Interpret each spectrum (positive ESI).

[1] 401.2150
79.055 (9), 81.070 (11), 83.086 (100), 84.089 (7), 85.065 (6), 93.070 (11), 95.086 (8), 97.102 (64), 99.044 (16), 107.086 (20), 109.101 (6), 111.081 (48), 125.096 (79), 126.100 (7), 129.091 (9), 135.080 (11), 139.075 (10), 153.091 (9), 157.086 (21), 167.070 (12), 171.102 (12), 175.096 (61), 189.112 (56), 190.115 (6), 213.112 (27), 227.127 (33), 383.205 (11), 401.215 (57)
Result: Losses from the precursor: H2O to 383.205. Low-mass fragments fit 171.102 C9H15O3+, 157.086 C8H13O3+, 135.080 C9H11O+, 129.091 C7H13O2+, 111.081 C7H11O+, 109.101 C8H13+, 107.086 C8H11+, 99.044 C5H7O2+, 97.102 C7H13+, 95.086 C7H11+, 93.070 C7H9+, 85.065 C5H9O+, 83.086 C6H11+, 81.070 C6H9+, 79.055 C6H7+. No confident formula. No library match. Retention 3.7 min.

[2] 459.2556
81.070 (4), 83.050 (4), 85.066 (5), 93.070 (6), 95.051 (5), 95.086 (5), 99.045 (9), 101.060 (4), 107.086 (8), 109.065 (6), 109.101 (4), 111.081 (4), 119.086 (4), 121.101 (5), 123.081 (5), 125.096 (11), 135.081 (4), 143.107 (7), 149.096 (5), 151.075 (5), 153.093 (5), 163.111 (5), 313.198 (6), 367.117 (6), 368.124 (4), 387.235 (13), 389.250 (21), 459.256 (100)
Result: Losses from the precursor: C6H10O4 to 313.198. Low-mass fragments fit 143.107 C8H15O2+, 135.081 C9H11O+, 121.101 C9H13+, 119.086 C9H11+, 111.081 C7H11O+, 109.101 C8H13+, 109.065 C7H9O+, 107.086 C8H11+, 101.060 C5H9O2+, 99.045 C5H7O2+, 95.086 C7H11+, 93.070 C7H9+, 83.050 C5H7O+, 81.070 C6H9+. Tentative formulas, best first: C27H39O4S+ (82% of fragment height); C21H40NaO9+ (82% of fragment height). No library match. Retention 3.8 min.

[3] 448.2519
79.056 (12), 81.071 (18), 93.070 (9) (C7H9+), 95.051 (9), 95.087 (21), 97.102 (22) (C7H13+), 99.045 (13) (C5H7O2+), 105.070 (11) (C8H9+), 107.086 (15) (C8H11+), 109.101 (9) (C8H13+), 111.081 (8) (C7H11O+), 123.081 (57), 125.096 (42), 135.080 (8) (C9H11O+), 141.093 (15), 151.075 (15) (C9H11O2+), 153.091 (8) (C9H13O2+), 169.086 (11) (C9H13O3+), 171.102 (8) (C9H15O3+), 187.096 (22) (C9H15O4+), 189.112 (42) (C9H17O4+), 227.128 (100) (C12H19O4+), 228.131 (17), 243.122 (37) (C12H19O5+), 245.138 (42) (C12H21O5+), 246.141 (9), 413.216 (68) (C21H33O8+ (H2O + NH3 lost)), 414.221 (19)
Result: Ion formula probably C21H38NO9+. Retention 3.8 min.

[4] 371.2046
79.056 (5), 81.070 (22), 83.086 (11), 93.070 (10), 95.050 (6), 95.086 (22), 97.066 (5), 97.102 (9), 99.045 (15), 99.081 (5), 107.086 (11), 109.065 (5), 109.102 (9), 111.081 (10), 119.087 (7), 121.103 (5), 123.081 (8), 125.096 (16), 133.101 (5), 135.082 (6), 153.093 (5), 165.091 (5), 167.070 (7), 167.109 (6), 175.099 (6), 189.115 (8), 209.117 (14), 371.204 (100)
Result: Low-mass fragments fit 133.101 C10H13+, 111.081 C7H11O+, 109.102 C8H13+, 109.065 C7H9O+, 107.086 C8H11+, 99.081 C6H11O+, 99.045 C5H7O2+, 97.102 C7H13+, 95.086 C7H11+, 95.050 C6H7O+, 93.070 C7H9+, 83.086 C6H11+, 81.070 C6H9+. No confident formula. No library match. Retention 3.8 min.

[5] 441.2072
81.070 (3) (C6H9+), 83.087 (3), 89.060 (3) (C4H9O2+), 93.070 (3) (C7H9+), 95.050 (3) (C6H7O+), 95.086 (4) (C7H11+), 97.065 (3) (C6H9O+), 97.102 (3) (C7H13+), 99.044 (4) (C5H7O2+), 101.060 (5) (C5H9O2+), 103.076 (10) (C5H11O2+), 107.086 (4) (C8H11+), 109.065 (3) (C7H9O+), 109.101 (3) (C8H13+), 111.081 (3) (C7H11O+), 115.076 (6) (C6H11O2+), 117.091 (9) (C6H13O2+), 125.096 (7), 153.091 (4) (C9H13O2+), 161.117 (5) (C8H17O3+), 175.133 (3) (C9H19O3+), 189.115 (3), 197.078 (8) (C8H14NaO4+), 209.117 (3) (C12H17O3+), 211.094 (8) (C9H16NaO4+), 253.104 (6) (C11H18NaO5+), 267.120 (9) (C12H20NaO5+), 441.209 (100) (C20H34NaO9+ (precursor))
Result: Ion formula probably C20H34NaO9+. Retention 3.8 min.

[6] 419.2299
83.086 (74) (C6H11+), 93.070 (14) (C7H9+), 95.086 (13) (C7H11+), 97.102 (49) (C7H13+), 99.044 (11) (C5H7O2+), 107.086 (19) (C8H11+), 111.081 (45) (C7H11O+), 125.096 (78), 129.055 (11) (C6H9O3+), 135.080 (13) (C9H11O+), 139.076 (12) (C8H11O2+), 157.086 (31) (C8H13O3+), 167.070 (11) (C9H11O3+), 171.102 (17) (C9H15O3+), 175.096 (80) (C8H15O4+), 189.112 (84) (C9H17O4+), 201.115 (11), 213.112 (88) (C11H17O4+), 214.115 (16), 227.128 (100) (C12H19O4+), 228.131 (18), 231.123 (92) (C11H19O5+), 232.126 (12), 245.138 (94) (C12H21O5+), 246.142 (16), 383.206 (27) (C20H31O7+ (2 H2O lost)), 401.217 (63) (C20H33O8+ (H2O lost)), 402.220 (22)
Result: Ion formula probably C20H35O9+. Retention 3.8 min.

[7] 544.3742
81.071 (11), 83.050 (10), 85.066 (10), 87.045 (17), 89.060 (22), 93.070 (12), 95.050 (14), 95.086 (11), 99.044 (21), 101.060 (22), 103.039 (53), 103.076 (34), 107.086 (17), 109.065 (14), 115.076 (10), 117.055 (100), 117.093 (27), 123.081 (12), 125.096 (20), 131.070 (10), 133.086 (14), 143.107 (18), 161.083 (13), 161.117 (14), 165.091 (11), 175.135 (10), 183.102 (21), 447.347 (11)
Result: Low-mass fragments fit 161.117 C8H17O3+, 143.107 C8H15O2+, 133.086 C6H13O3+, 131.070 C6H11O3+, 117.055 C5H9O3+, 115.076 C6H11O2+, 109.065 C7H9O+, 107.086 C8H11+, 103.076 C5H11O2+, 103.039 C4H7O3+, 101.060 C5H9O2+, 99.044 C5H7O2+, 95.086 C7H11+, 95.050 C6H7O+, 93.070 C7H9+, 89.060 C4H9O2+, 87.045 C4H7O2+, 83.050 C5H7O+, 81.071 C6H9+. Tentative formulas, best first: C27H56NNaO6P+ (91% of fragment height). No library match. Retention 3.8 min.

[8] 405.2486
79.055 (14) (C6H7+), 81.070 (9) (C6H9+), 83.086 (19) (C6H11+), 93.070 (4) (C7H9+), 95.086 (3), 97.102 (75) (C7H13+), 98.105 (6), 107.086 (23) (C8H11+), 125.096 (100), 126.100 (10), 135.080 (7) (C9H11O+), 143.107 (15) (C8H15O2+), 153.091 (10) (C9H13O2+), 171.101 (23) (C9H15O3+), 189.112 (85) (C9H17O4+), 190.115 (10), 199.132 (5) (C11H19O3+), 217.143 (73) (C11H21O4+), 218.147 (11), 227.127 (37) (C12H19O4+), 228.131 (6), 245.138 (67) (C12H21O5+), 246.141 (12), 369.227 (17) (C20H33O6+ (2 H2O lost)), 370.230 (6), 371.203 (3), 387.237 (47) (C20H35O7+ (H2O lost)), 388.241 (15)
Result: Ion formula probably C20H37O8+. Retention 3.8 min.

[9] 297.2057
81.071 (15) (C6H9+), 93.070 (15) (C7H9+), 95.086 (14) (C7H11+), 99.045 (10) (C5H7O2+), 105.070 (14) (C8H9+), 107.086 (17) (C8H11+), 109.066 (12), 109.102 (10) (C8H13+), 111.081 (20) (C7H11O+), 119.086 (11) (C9H11+), 121.101 (10) (C9H13+), 123.081 (9), 125.060 (12) (C7H9O2+), 125.096 (100), 131.086 (9) (C10H11+), 133.101 (19) (C10H13+), 135.080 (9) (C9H11O+), 135.117 (9) (C10H15+), 139.075 (18) (C8H11O2+), 145.101 (11) (C11H13+), 147.117 (9) (C11H15+), 153.091 (13) (C9H13O2+), 159.119 (9), 175.112 (19), 193.122 (15) (C12H17O2+), 205.122 (9), 245.154 (12) (C16H21O2+ (CH8O2 lost)), 261.189 (15)
Result: C17H29O4+; most likely C17H28O4 as [M+H]+. No structure assigned. Estimated probability 0.81. Retention 3.8 min.

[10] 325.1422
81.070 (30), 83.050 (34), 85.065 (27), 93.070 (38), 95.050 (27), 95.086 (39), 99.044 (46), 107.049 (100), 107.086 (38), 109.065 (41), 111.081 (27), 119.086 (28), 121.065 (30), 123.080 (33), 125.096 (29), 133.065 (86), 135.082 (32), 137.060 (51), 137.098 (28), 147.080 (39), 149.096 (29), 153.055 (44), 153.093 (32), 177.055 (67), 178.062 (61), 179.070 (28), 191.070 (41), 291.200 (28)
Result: Low-mass fragments fit 153.055 C8H9O3+, 149.096 C10H13O+, 121.065 C8H9O+, 119.086 C9H11+, 111.081 C7H11O+, 109.065 C7H9O+, 107.086 C8H11+, 107.049 C7H7O+, 99.044 C5H7O2+, 95.086 C7H11+, 95.050 C6H7O+, 93.070 C7H9+, 85.065 C5H9O+, 83.050 C5H7O+, 81.070 C6H9+. Tentative formulas, best first: C20H21O4+ (91% of fragment height). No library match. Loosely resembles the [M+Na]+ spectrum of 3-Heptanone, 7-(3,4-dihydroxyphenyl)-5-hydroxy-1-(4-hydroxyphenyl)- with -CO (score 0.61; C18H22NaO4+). Retention 3.7 min.

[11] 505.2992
81.071 (2), 89.060 (2) (C4H9O2+), 93.071 (3), 95.051 (2), 95.087 (2), 97.102 (3) (C7H13+), 99.045 (3) (C5H7O2+), 107.086 (4) (C8H11+), 109.066 (3), 109.101 (3) (C8H13+), 111.081 (2) (C7H11O+), 119.086 (2) (C9H11+), 123.081 (3), 125.096 (5), 135.081 (2) (C9H11O+), 137.060 (3) (C8H9O2+), 143.107 (2) (C8H15O2+), 149.096 (2) (C10H13O+), 153.093 (2), 159.119 (2), 161.099 (2), 163.112 (2) (C11H15O+), 227.131 (3), 245.142 (3), 433.278 (6) (C20H42NaO8+ (C3H4O2 lost)), 447.293 (16) (C21H44NaO8+ (C2H2O2 lost)), 448.298 (5), 505.298 (100) (C23H46NaO10+ (precursor))
Result: C23H46NaO10+; most likely C23H46O10 as [M+Na]+. No structure assigned. This ion alone may not settle the call. Estimated probability 0.82. Retention 3.8 min.

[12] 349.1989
81.070 (8) (C6H9+), 85.065 (7) (C5H9O+), 93.070 (10) (C7H9+), 95.050 (8) (C6H7O+), 95.086 (8) (C7H11+), 99.044 (13) (C5H7O2+), 101.060 (27) (C5H9O2+), 105.070 (7) (C8H9+), 107.086 (11) (C8H11+), 109.066 (8), 109.102 (6) (C8H13+), 111.082 (6), 119.086 (7) (C9H11+), 121.101 (7) (C9H13+), 123.081 (10), 125.096 (12), 133.101 (7) (C10H13+), 135.081 (8) (C9H11O+), 145.103 (7), 147.117 (7) (C11H15+), 149.096 (8) (C10H13O+), 159.119 (6), 163.112 (6) (C11H15O+), 167.107 (6) (C10H15O2+), 315.200 (6), 331.195 (6), 333.211 (8), 349.199 (100) (C18H30NaO5+ (precursor))
Result: Ion formula probably C18H30NaO5+. This ion alone may not settle the call. Estimated probability 0.73. Retention 3.8 min.

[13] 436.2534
83.086 (37) (C6H11+), 93.070 (6) (C7H9+), 97.102 (26) (C7H13+), 101.060 (6) (C5H9O2+), 107.086 (10) (C8H11+), 111.081 (27) (C7H11O+), 125.096 (46), 139.075 (7) (C8H11O2+), 153.091 (6) (C9H13O2+), 157.086 (23) (C8H13O3+), 171.102 (12) (C9H15O3+), 175.096 (53) (C8H15O4+), 187.097 (7) (C9H15O4+), 189.112 (55) (C9H17O4+), 190.115 (8), 213.112 (72) (C11H17O4+), 214.115 (10), 227.128 (85) (C12H19O4+), 228.131 (14), 231.122 (95) (C11H19O5+), 232.126 (14), 245.138 (100) (C12H21O5+), 246.141 (16), 319.151 (9), 320.154 (6), 383.206 (27) (C20H31O7+ (2 H2O + NH3 lost)), 401.217 (66) (C20H33O8+ (H2O + NH3 lost)), 402.220 (19)
Result: Ion formula probably C20H38NO9+. Retention 3.8 min.

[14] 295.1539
79.055 (19) (C6H7+), 81.070 (23) (C6H9+), 93.070 (26) (C7H9+), 95.050 (42) (C6H7O+), 95.086 (27) (C7H11+), 97.065 (15) (C6H9O+), 99.044 (100) (C5H7O2+), 99.081 (12) (C6H11O+), 105.070 (14) (C8H9+), 107.086 (31) (C8H11+), 109.065 (22) (C7H9O+), 109.101 (16) (C8H13+), 111.081 (20) (C7H11O+), 119.086 (16) (C9H11+), 121.101 (13) (C9H13+), 123.081 (29), 125.060 (20) (C7H9O2+), 125.096 (56), 127.112 (14) (C8H15O+), 133.101 (17) (C10H13+), 135.080 (15) (C9H11O+), 137.096 (15) (C9H13O+), 139.075 (14) (C8H11O2+), 153.091 (13) (C9H13O2+), 155.107 (11) (C9H15O2+), 165.091 (12) (C10H13O2+), 209.117 (26) (C12H17O3+ (C4H6O2 lost)), 295.158 (13) (C16H23O5+ (precursor))
Result: Tentatively Mono(2-ethyl-5-hydroxyhexyl)phthalate, CCC(CCC(C)O)COC(=O)c1ccccc1C(=O)O or a related isomer (C16H22O5, [M+H]+). A better scan would help confirm this. Estimated probability 0.66. Retention 3.8 min.
Structure candidates for C16H22O5 [M+H]+, most likely first: Mono(2-ethyl-5-hydroxyhexyl)phthalate, CCC(CCC(C)O)COC(=O)c1ccccc1C(=O)O: 0.35; not listed: 0.65

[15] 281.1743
81.070 (39) (C6H9+), 91.055 (49) (C7H7+), 92.059 (38), 93.070 (45) (C7H9+), 95.086 (46) (C7H11+), 105.070 (92) (C8H9+), 106.074 (37), 107.087 (54), 109.101 (36) (C8H13+), 117.070 (31) (C9H9+), 118.073 (34), 119.087 (44), 121.101 (34) (C9H13+), 127.113 (32), 131.086 (55) (C10H11+), 133.101 (39) (C10H13+), 143.086 (42) (C11H11+), 145.101 (73) (C11H13+), 157.102 (31), 159.117 (80) (C12H15+), 185.132 (29) (C14H17+ (C2H8O4 lost)), 187.112 (40) (C13H15O+ (C3H10O3 lost)), 199.148 (42) (C15H19+ (CH6O4 lost)), 205.122 (74) (C13H17O2+ (C3H8O2 lost)), 227.143 (42) (C16H19O+ (3 H2O lost)), 235.139 (83), 245.153 (100) (C16H21O2+ (2 H2O lost)), 263.168 (38)
Result: Tentatively CC1CCCC=CC2CC(O)CC2C(O)C=CC(=O)O1 (C16H24O4, [M+H]+). Estimated probability 0.63. Retention 3.8 min.
Structure candidates for C16H24O4 [M+H]+, most likely first: CC1CCCC=CC2CC(O)CC2C(O)C=CC(=O)O1: 0.63; CC1CCC2C(C)C(=O)OC3CC4(C)CCC1C32OO4: 0.13; C=C1OC2OC3(C)CCC4C(C)CCC(C1C)C24OO3: 0.09; CC1CCC2C(C)C(=O)OC34CC23C1CCC(C)(O)O4: 0.09; not listed: 0.06

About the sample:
Listed for the study as a whole: Homo sapiens, environmental samples
Mass spectrometer: Orbitrap (Q-Exactive)
Preparation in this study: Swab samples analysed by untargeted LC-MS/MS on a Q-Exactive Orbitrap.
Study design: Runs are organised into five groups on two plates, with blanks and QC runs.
Material: swab
Repository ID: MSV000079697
